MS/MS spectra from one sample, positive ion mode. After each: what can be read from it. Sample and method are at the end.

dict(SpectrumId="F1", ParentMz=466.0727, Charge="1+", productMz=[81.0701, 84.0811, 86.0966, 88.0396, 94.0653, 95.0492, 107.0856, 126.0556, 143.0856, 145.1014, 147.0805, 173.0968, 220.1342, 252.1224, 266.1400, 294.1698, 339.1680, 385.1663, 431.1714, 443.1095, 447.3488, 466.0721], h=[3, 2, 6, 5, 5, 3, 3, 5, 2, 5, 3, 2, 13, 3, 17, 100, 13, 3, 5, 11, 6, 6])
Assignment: By mass alone: 145.1014 C11H13+, 88.0396 C3H6NO2+, 86.0966 C5H12N+. Observed at 322 s.

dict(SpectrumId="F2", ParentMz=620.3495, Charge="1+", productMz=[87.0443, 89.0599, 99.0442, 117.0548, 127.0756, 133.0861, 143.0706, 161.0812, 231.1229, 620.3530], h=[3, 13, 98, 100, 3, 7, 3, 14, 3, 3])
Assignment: By mass alone: 133.0861 C6H13O3+, 117.0548 C5H9O3+, 99.0442 C5H7O2+, 89.0599 C4H9O2+. Observed at 325 s.

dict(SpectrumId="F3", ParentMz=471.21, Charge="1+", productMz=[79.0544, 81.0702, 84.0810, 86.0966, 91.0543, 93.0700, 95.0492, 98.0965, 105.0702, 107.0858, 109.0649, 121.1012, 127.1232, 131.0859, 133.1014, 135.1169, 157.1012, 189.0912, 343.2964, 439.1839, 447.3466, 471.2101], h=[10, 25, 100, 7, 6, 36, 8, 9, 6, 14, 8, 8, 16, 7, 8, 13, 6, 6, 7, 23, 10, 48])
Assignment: By mass alone: 157.1012 C12H13+, 135.1169 C10H15+, 133.1014 C10H13+, 131.0859 C10H11+, 127.1232 C7H15N2+, 121.1012 C9H13+, 109.0649 C7H9O+, 107.0858 C8H11+, 105.0702 C8H9+, 98.0965 C6H12N+, 95.0492 C6H7O+, 93.0700 C7H9+, 91.0543 C7H7+, 86.0966 C5H12N+, 84.0810 C5H10N+, 81.0702 C6H9+, 79.0544 C6H7+. Often a marker: 84.0810 (lysine or pipecolate immonium); isomers are possible. Observed at 317 s.

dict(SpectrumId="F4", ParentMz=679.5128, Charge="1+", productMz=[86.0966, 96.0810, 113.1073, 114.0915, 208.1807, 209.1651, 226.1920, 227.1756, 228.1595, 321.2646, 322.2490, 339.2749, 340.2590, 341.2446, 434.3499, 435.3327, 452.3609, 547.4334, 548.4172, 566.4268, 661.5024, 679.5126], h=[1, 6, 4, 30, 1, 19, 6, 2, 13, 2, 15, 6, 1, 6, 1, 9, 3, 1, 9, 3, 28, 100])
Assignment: By mass alone: 114.0915 C6H12NO+, 113.1073 C6H13N2+, 96.0810 C6H10N+. Observed at 309 s.

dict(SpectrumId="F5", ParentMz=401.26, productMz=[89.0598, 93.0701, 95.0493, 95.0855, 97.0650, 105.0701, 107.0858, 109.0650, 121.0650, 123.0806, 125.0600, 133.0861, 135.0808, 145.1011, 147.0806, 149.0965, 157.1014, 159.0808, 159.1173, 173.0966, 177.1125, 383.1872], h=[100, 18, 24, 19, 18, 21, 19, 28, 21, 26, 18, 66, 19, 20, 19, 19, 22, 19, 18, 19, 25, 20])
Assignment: By mass alone: 159.1173 C12H15+, 157.1014 C12H13+, 149.0965 C10H13O+, 145.1011 C11H13+, 135.0808 C9H11O+, 133.0861 C6H13O3+, 125.0600 C7H9O2+, 123.0806 C8H11O+, 121.0650 C8H9O+, 109.0650 C7H9O+, 107.0858 C8H11+, 105.0701 C8H9+, 97.0650 C6H9O+, 95.0855 C7H11+, 95.0493 C6H7O+, 93.0701 C7H9+, 89.0598 C4H9O2+. Often a marker: 133.0861 (polyethylene glycol unit), 89.0598 (polyethylene glycol unit); isomers are possible. Observed at 306 s.

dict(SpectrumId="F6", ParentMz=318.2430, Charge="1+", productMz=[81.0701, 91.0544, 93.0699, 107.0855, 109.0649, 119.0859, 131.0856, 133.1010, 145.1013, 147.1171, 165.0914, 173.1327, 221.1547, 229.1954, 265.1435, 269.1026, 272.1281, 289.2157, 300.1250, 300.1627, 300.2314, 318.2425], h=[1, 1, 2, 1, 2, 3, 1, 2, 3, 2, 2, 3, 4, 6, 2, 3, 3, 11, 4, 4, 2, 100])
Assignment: By mass alone: 173.1327 C13H17+, 147.1171 C11H15+, 145.1013 C11H13+, 133.1010 C10H13+, 131.0856 C10H11+, 119.0859 C9H11+, 109.0649 C7H9O+, 107.0855 C8H11+, 93.0699 C7H9+, 91.0544 C7H7+, 81.0701 C6H9+. Observed at 322 s.

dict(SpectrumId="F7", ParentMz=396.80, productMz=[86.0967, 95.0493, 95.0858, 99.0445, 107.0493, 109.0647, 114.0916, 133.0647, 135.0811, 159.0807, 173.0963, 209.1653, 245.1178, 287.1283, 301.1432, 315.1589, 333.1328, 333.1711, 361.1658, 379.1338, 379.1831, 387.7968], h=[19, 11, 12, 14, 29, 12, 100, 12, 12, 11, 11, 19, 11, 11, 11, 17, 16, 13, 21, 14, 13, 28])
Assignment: By mass alone: 135.0811 C9H11O+, 114.0916 C6H12NO+, 107.0493 C7H7O+, 99.0445 C5H7O2+, 95.0858 C7H11+, 95.0493 C6H7O+, 86.0967 C5H12N+. Often a marker: 86.0967 (leucine or isoleucine immonium); isomers are possible. Observed at 324 s.

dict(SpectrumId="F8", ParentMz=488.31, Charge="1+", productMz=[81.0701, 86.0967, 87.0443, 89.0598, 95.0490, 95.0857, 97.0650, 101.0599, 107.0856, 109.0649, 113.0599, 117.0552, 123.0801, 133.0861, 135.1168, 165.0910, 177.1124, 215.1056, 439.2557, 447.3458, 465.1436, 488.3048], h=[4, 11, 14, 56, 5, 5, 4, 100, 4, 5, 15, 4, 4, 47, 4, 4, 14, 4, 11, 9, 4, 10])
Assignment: By mass alone: 133.0861 C6H13O3+, 113.0599 C6H9O2+, 101.0599 C5H9O2+, 89.0598 C4H9O2+, 87.0443 C4H7O2+, 86.0967 C5H12N+. Often a marker: 133.0861 (polyethylene glycol unit), 89.0598 (polyethylene glycol unit); isomers are possible. Observed at 321 s.

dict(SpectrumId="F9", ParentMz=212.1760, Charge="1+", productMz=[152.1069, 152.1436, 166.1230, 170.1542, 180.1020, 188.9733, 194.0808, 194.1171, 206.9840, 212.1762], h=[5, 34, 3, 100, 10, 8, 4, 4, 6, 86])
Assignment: By mass alone: 152.1436 C10H18N+. Observed at 312 s.

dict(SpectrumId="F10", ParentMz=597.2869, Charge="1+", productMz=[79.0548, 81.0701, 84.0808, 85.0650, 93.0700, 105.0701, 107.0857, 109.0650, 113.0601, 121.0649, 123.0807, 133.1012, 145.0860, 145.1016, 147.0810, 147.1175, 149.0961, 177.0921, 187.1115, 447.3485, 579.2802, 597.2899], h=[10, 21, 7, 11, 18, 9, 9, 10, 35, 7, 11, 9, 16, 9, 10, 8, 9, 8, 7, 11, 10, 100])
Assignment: By mass alone: 147.1175 C11H15+, 145.1016 C11H13+, 133.1012 C10H13+, 123.0807 C8H11O+, 121.0649 C8H9O+, 113.0601 C6H9O2+, 109.0650 C7H9O+, 107.0857 C8H11+, 105.0701 C8H9+, 93.0700 C7H9+, 85.0650 C5H9O+, 84.0808 C5H10N+, 81.0701 C6H9+, 79.0548 C6H7+. Often a marker: 84.0808 (lysine or pipecolate immonium); isomers are possible. Observed at 333 s.

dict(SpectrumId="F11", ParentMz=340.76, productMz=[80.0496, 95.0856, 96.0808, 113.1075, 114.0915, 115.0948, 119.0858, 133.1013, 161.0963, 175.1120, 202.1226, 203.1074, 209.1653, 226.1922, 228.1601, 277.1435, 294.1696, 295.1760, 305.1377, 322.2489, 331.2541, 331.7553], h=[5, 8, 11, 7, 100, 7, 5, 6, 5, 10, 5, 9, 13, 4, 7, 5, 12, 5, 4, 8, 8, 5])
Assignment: By mass alone: 133.1013 C10H13+, 119.0858 C9H11+, 114.0915 C6H12NO+, 113.1075 C6H13N2+, 96.0808 C6H10N+, 95.0856 C7H11+. Observed at 309 s.

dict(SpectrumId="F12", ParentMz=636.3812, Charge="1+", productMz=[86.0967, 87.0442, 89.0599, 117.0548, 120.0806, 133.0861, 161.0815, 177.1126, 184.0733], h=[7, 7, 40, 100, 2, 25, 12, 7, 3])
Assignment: By mass alone: 133.0861 C6H13O3+, 117.0548 C5H9O3+, 89.0599 C4H9O2+, 87.0442 C4H7O2+, 86.0967 C5H12N+. Often a marker: 133.0861 (polyethylene glycol unit), 89.0599 (polyethylene glycol unit); isomers are possible. Observed at 315 s.

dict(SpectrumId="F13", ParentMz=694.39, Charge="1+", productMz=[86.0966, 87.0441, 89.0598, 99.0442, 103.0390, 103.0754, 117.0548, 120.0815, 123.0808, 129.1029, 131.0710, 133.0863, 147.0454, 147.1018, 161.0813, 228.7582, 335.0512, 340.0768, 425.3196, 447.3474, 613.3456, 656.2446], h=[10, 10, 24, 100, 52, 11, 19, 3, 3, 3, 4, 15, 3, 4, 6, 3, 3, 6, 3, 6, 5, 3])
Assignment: By mass alone: 133.0863 C6H13O3+, 117.0548 C5H9O3+, 103.0390 C4H7O3+, 99.0442 C5H7O2+, 89.0598 C4H9O2+, 87.0441 C4H7O2+, 86.0966 C5H12N+. Often a marker: 89.0598 (polyethylene glycol unit); isomers are possible. Observed at 307 s.

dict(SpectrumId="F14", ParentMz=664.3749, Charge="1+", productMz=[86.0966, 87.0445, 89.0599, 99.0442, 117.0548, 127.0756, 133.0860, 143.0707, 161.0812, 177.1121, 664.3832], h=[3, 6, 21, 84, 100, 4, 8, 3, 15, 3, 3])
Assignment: By mass alone: 117.0548 C5H9O3+, 99.0442 C5H7O2+, 89.0599 C4H9O2+, 87.0445 C4H7O2+. Often a marker: 89.0599 (polyethylene glycol unit); isomers are possible. Observed at 334 s.

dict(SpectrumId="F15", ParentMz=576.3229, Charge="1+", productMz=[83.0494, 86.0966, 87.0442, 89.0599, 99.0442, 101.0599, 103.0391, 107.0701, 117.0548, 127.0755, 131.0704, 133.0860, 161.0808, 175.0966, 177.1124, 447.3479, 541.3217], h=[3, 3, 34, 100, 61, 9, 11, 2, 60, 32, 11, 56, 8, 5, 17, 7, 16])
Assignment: By mass alone: 131.0704 C6H11O3+, 127.0755 C7H11O2+, 117.0548 C5H9O3+, 103.0391 C4H7O3+, 101.0599 C5H9O2+, 99.0442 C5H7O2+, 89.0599 C4H9O2+, 87.0442 C4H7O2+. Often a marker: 89.0599 (polyethylene glycol unit); isomers are possible. Observed at 318 s.

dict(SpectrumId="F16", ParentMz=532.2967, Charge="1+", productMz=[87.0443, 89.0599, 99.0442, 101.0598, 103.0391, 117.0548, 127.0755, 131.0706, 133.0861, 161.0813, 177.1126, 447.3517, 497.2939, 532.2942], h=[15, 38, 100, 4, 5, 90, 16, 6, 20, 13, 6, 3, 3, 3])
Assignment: By mass alone: 133.0861 C6H13O3+, 131.0706 C6H11O3+, 127.0755 C7H11O2+, 117.0548 C5H9O3+, 99.0442 C5H7O2+, 89.0599 C4H9O2+, 87.0443 C4H7O2+. Often a marker: 133.0861 (polyethylene glycol unit), 89.0599 (polyethylene glycol unit); isomers are possible. Observed at 308 s.

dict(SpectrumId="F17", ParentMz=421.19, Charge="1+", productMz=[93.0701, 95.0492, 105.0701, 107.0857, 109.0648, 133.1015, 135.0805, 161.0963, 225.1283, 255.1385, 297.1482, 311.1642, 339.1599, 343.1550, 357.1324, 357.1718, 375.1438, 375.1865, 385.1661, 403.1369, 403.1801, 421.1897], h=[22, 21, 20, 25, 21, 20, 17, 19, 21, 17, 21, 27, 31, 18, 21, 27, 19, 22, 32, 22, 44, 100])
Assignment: Likely calcium adduct ion: CaC18H36NO5Cl+. Estimated probability 0.57. Observed at 336 s.

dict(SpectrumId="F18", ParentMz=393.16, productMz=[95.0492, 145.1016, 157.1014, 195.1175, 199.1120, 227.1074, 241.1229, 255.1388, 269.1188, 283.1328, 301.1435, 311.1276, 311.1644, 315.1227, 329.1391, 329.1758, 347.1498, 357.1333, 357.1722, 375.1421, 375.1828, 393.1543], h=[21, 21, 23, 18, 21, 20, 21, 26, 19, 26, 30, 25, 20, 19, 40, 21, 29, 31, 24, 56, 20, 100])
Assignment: Likely calcium adduct ion: CaC16H32NO5Cl+. Estimated probability 0.65. Observed at 316 s.

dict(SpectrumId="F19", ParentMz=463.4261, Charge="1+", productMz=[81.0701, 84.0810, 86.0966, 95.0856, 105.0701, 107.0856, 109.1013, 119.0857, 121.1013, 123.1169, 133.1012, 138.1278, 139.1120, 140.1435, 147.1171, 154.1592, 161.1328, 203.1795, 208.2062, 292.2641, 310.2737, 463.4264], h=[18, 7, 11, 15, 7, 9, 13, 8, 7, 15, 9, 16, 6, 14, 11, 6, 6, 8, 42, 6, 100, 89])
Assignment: By mass alone: 161.1328 C12H17+, 154.1592 C10H20N+, 147.1171 C11H15+, 140.1435 C9H18N+, 139.1120 C9H15O+, 138.1278 C9H16N+, 133.1012 C10H13+, 123.1169 C9H15+, 121.1013 C9H13+, 119.0857 C9H11+, 109.1013 C8H13+, 107.0856 C8H11+, 105.0701 C8H9+, 95.0856 C7H11+, 86.0966 C5H12N+, 84.0810 C5H10N+, 81.0701 C6H9+. Observed at 340 s.

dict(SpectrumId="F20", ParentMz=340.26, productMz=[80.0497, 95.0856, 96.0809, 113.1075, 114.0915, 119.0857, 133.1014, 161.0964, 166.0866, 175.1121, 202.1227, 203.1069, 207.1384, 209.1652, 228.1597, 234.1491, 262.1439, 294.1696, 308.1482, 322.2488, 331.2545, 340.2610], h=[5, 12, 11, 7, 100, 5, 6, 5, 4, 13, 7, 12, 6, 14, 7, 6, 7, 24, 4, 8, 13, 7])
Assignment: By mass alone: 133.1014 C10H13+, 114.0915 C6H12NO+, 113.1075 C6H13N2+, 96.0809 C6H10N+, 95.0856 C7H11+, 80.0497 C5H6N+. Observed at 309 s.

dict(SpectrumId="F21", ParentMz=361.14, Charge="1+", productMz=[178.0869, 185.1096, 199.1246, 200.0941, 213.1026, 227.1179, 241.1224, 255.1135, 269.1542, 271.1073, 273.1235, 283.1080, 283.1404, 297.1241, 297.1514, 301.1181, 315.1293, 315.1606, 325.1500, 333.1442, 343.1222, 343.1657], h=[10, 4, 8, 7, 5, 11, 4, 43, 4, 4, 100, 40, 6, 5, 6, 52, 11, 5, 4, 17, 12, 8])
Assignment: Unknown. Observed at 324 s.

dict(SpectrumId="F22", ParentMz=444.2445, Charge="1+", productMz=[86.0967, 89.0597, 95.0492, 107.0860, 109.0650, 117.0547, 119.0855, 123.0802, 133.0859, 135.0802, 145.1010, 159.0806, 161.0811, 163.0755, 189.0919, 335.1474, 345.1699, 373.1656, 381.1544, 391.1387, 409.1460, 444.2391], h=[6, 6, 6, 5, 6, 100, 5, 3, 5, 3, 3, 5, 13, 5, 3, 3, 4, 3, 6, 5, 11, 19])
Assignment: By mass alone: 117.0547 C5H9O3+, 109.0650 C7H9O+, 89.0597 C4H9O2+, 86.0967 C5H12N+. Observed at 316 s.

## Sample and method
Study organism: Pseudonitzschia
Mass spectrometer: Q-Exactive
Extract: unfiltered
Material: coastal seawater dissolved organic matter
Setting: coastal seawater site
Dataset: Pseudonitzschia Metabolomes
Accession: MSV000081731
